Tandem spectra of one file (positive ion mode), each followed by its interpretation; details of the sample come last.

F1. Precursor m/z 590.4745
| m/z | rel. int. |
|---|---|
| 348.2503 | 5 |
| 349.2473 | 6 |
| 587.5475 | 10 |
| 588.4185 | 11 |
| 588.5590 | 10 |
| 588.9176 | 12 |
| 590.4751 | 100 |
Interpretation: Ion formula probably C34H65NNaO5+. A better scan would help confirm this. tR 11.2 min.

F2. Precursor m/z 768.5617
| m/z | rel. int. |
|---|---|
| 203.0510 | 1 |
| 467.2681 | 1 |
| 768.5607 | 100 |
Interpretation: Probably HexCer 35:1;O4, C41H79NO10, as [M+Na]+. Another ion of the same compound would help confirm this. tR 9.4 min.
Peaks:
203.0510: C6H12NaO6+
768.5607: C41H79NNaO10+ precursor

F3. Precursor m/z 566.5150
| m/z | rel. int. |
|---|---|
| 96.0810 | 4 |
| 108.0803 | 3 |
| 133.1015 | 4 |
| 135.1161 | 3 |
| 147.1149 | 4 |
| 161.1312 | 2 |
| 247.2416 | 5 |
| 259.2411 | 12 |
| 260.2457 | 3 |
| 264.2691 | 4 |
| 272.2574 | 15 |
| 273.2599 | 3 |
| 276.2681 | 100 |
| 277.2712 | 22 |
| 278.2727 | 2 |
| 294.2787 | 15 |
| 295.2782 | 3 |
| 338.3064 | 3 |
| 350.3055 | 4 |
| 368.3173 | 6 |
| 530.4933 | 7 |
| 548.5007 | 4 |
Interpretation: Probably Cer 35:2;O3, C35H67NO4, as [M+H]+. tR 10.8 min.
Peaks:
247.2416: C18H31+
259.2411: C19H31+
272.2574: C16H34NO2+
276.2681: C19H34N+
294.2787: C19H36NO+
350.3055: C22H40NO2+
368.3173: C22H42NO3+
530.4933: C35H64NO2+ (loss of 2 H2O)

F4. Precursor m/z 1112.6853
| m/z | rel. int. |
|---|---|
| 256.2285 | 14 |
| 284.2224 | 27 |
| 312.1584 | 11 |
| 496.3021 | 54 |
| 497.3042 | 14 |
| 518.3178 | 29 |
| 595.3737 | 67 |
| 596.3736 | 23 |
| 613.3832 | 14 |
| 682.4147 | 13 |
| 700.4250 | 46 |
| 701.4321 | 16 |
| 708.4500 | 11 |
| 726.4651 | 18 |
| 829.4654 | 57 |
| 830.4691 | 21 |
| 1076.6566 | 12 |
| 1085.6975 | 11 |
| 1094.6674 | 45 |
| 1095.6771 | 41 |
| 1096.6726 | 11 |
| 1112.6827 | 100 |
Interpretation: Mass differences fit H2O to 1094.6674, 2 H2O to 1076.6566. tR 7.8 min.

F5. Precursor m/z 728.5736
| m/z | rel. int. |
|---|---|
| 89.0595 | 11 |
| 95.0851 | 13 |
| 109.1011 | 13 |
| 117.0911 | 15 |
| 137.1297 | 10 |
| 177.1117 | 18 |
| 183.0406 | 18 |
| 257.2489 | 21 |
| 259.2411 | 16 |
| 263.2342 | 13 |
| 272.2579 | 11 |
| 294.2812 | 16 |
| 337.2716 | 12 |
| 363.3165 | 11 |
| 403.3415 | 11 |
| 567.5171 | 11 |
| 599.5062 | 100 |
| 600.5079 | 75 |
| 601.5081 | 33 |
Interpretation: Small ions: 109.1011 C8H13+, 95.0851 C7H11+, 89.0595 C4H9O2+. tR 9.4 min.

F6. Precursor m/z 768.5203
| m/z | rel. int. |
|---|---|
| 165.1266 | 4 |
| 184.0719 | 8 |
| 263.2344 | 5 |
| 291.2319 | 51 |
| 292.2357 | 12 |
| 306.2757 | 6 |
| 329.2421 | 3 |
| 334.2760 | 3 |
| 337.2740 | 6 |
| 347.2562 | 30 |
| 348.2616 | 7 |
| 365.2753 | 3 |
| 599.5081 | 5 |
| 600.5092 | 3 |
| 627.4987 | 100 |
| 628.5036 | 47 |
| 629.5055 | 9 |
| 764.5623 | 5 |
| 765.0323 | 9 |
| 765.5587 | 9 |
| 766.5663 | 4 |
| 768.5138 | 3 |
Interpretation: Ion formula probably C42H75NO9P+. Likely class: Glycerophospholipids. tR 10.5 min.
Peaks:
184.0719: C5H15NO4P+
263.2344: C18H31O+
291.2319: C19H31O2+
306.2757: C20H36NO+
337.2740: C21H37O3+
347.2562: C22H35O3+
627.4987: C40H67O5+
768.5138: C42H75NO9P+ precursor

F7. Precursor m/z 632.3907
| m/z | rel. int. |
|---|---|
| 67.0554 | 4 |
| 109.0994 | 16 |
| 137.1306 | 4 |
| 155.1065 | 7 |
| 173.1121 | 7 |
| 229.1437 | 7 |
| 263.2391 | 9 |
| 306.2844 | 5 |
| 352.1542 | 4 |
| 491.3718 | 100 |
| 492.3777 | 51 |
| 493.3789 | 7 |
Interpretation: Ion formula probably C32H59NO9P+. tR 7.7 min.
Peaks:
109.0994: C8H13+
137.1306: C10H17+
155.1065: C9H15O2+
229.1437: C12H21O4+
491.3718: C30H51O5+
492.3777: C26H55NO5P+

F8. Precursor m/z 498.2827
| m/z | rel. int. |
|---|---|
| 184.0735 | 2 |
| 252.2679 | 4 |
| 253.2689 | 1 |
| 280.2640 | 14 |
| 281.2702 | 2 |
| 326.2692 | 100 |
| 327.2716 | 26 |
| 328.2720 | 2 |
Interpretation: Tentatively CCCCCCCCCCCCCCCC(=O)NC(COP(=O)(O)OCC(O)CO)C(=O)O or a related isomer (C22H44NO9P, [M+H]+). tR 6.6 min.
Possible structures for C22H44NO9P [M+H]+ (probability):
CCCCCCCCCCCCCCCC(=O)NC(COP(=O)(O)OCC(O)CO)C(=O)O 0.66
none of these 0.34
Peaks:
280.2640: C18H34NO+
326.2692: C19H36NO3+

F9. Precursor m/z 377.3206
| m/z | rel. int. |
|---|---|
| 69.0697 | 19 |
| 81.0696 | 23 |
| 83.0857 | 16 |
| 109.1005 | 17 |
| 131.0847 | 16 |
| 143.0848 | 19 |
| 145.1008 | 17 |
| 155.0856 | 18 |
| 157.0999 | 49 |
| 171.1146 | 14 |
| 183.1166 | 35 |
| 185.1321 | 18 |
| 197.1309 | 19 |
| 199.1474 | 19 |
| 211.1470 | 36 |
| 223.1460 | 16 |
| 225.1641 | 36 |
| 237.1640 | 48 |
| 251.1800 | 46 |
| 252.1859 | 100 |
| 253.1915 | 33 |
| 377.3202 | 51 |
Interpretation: Ion formula probably C28H41+. tR 10.4 min.
Possible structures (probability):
CC(C)C(C)C=CC(C)C1CC=C2C3=C(CCC21C)C1(C)CCC(O)CC1=CC3 as [M+H-H2O]+ 0.08
CC(C)C(C)C=CC(C)C1CCC2C3=CC=C4C=CCCC4(C)C3=CCC21C as [M+H]+ 0.07
none of these 0.85
Peaks:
69.0697: C5H9+
81.0696: C6H9+
83.0857: C6H11+
109.1005: C8H13+
131.0847: C10H11+
143.0848: C11H11+
145.1008: C11H13+
155.0856: C12H11+
157.0999: C12H13+
171.1146: C13H15+
183.1166: C14H15+
185.1321: C14H17+
197.1309: C15H17+
199.1474: C15H19+
211.1470: C16H19+
223.1460: C17H19+
225.1641: C17H21+
237.1640: C18H21+
251.1800: C19H23+
377.3202: C28H41+ precursor

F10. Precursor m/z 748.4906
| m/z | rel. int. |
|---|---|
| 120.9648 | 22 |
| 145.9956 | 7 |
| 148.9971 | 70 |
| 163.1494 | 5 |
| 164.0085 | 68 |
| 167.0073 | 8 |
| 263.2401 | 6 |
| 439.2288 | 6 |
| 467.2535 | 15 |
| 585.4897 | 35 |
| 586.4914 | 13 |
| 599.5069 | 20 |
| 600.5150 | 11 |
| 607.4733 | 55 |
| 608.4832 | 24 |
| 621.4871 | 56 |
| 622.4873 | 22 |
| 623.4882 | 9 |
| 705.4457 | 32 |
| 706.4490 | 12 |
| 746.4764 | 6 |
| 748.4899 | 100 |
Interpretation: C40H72NNaO8P+; most likely C40H72NO8P as [M+Na]+. No structure assigned. Likely class: Glycerophospholipids. tR 10.3 min.
Peaks:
145.9956: C2H6NNaO3P+
148.9971: C2H7NaO4P+
167.0073: C2H9NaO5P+
585.4897: C38H65O4+
705.4457: C38H67NaO8P+ (loss of C2H5N)
748.4899: C40H72NNaO8P+ precursor

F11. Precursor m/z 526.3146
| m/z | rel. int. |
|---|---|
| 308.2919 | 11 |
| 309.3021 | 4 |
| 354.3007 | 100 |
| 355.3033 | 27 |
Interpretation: Ion formula probably C24H49NO9P+. Likely class: Glycerophospholipids. tR 7.2 min.
Peaks:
308.2919: C20H38NO+
354.3007: C21H40NO3+

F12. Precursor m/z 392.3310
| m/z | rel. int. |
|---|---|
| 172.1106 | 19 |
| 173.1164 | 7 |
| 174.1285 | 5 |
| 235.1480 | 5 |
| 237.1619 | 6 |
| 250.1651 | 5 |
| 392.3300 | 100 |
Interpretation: Ion formula probably C28H42N+. tR 8.5 min.
Peaks:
172.1106: C12H14N+
174.1285: C12H16N+
235.1480: C18H19+
237.1619: C18H21+
392.3300: C28H42N+ precursor

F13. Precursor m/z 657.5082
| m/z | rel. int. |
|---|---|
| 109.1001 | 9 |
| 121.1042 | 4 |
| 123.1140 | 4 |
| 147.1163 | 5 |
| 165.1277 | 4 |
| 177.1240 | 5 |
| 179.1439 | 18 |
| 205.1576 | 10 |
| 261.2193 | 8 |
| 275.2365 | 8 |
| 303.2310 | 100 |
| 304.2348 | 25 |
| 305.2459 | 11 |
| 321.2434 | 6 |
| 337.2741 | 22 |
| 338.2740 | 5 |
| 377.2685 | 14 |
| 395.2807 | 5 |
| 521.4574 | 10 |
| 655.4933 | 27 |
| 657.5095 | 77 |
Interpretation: Ion formula probably C39H70NaO6+. A better scan would help confirm this. tR 10.5 min.
Peaks:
109.1001: C8H13+
147.1163: C11H15+
165.1277: C11H17O+
177.1240: C10H18NaO+
205.1576: C14H21O+
275.2365: C19H31O+
303.2310: C20H31O2+
321.2434: C20H33O3+
337.2741: C21H37O3+
377.2685: C23H37O4+
395.2807: C23H39O5+
521.4574: C33H61O4+
657.5095: C39H70NaO6+ precursor

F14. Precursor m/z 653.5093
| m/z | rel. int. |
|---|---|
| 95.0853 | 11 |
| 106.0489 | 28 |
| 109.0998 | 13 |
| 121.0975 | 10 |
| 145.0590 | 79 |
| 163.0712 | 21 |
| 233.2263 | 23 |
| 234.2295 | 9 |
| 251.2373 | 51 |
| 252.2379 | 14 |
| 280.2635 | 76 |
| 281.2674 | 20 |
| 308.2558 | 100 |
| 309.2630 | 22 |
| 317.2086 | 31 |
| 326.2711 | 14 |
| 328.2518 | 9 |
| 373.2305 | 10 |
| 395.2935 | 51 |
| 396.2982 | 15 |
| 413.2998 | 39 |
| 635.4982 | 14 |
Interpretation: C37H69N2O7+; most likely C37H68N2O7 as [M+H]+. No structure assigned. Likely class: Carboxylic acids and derivatives. tR 10.5 min.
Possible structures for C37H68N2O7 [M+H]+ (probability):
CC(C)CCCCCCCC=CCCC(=O)OC(CCCCCCCCCCCC(C)C)CC(=O)NCC(=O)NC(CO)C(=O)O 0.30
CCCCCC=CCCCCCCCC(=O)OC(CCCCCCCC)CCCCCCCC(=O)NCC(=O)NC(CO)C(=O)O 0.29
CCC(C)CCCCCCCCCCC(CC(=O)NCC(=O)NC(CO)C(=O)O)OC(=O)CCC=CCCCCCCCC(C)C (in silico) 0.03
none of these 0.38
Peaks:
95.0853: C7H11+
106.0489: C3H8NO3+
109.0998: C8H13+
121.0975: C4H13N2O2+
145.0590: C5H9N2O3+
163.0712: C5H11N2O4+
233.2263: C17H29+
251.2373: C17H31O+
280.2635: C18H34NO+
308.2558: C19H34NO2+
317.2086: C20H29O3+
373.2305: C18H33N2O6+
413.2998: C22H41N2O5+
635.4982: C37H67N2O6+ (loss of H2O)

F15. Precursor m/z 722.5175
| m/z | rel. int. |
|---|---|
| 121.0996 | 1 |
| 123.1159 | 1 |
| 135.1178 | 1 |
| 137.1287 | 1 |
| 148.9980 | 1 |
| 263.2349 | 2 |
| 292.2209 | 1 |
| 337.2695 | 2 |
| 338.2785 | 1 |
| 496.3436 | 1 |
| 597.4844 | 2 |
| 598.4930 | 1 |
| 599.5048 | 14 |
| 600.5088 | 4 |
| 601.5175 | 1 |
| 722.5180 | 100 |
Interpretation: Formula candidates: C39H73NNaO9+ 0.20. tR 9.6 min.

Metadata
Source given for the study: food metagenome
MS platform: maXis
Study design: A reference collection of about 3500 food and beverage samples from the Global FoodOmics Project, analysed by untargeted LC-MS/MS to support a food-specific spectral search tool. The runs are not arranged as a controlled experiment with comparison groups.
Sample: extract: ethanol; method: C18 RP-UHPLC, Bruker maXis Impact Q-TOF, positive mode LC-MS/MS; material: food and beverage
Dataset: Global Foodomics dataset 3500
MassIVE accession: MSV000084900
